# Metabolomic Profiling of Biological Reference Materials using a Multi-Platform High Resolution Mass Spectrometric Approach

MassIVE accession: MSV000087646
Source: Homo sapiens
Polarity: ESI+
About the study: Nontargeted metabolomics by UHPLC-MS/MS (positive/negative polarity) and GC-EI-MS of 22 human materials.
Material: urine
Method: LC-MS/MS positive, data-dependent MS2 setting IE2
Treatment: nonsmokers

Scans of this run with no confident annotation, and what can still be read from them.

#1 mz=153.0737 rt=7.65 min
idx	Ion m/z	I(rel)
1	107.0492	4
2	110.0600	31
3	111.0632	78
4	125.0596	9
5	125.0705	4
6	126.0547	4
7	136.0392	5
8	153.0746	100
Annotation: Ion formula C8H10NO2+; adduct and structure open. The selected precursor is its M+1 isotope peak.

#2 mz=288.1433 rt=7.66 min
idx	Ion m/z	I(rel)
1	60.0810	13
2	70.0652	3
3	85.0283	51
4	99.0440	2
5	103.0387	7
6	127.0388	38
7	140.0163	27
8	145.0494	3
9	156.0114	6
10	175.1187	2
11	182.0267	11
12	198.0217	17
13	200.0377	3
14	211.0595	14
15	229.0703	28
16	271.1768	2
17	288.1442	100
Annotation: C13H22NO6+; most likely C13H21NO6 as [M+H]+. No structure assigned. Class: Fatty Acyls. Estimated probability 0.89.
Peaks:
  60.0810 C3H10N+
  70.0652 C4H8N+
  85.0283 C4H5O2+
  99.0440 C5H7O2+
  103.0387 C4H7O3+
  127.0388 C6H7O3+
  145.0494 C6H9O4+
  211.0595 C10H11O5+ (C3H11NO lost)
  229.0703 C10H13O6+ (C3H9N lost)
  288.1442 precursor

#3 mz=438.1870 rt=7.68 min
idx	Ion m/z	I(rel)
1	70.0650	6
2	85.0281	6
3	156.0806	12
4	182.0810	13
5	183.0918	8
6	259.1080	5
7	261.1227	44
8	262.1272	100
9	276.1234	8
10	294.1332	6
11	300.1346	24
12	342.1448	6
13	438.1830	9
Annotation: Fragments with one fitting formula: 156.0806 C11H10N+, 85.0281 C4H5O2+, 70.0650 C4H8N+. Ranked ion formulas (unconfirmed): C20H28N3O8+, score 0.13. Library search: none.
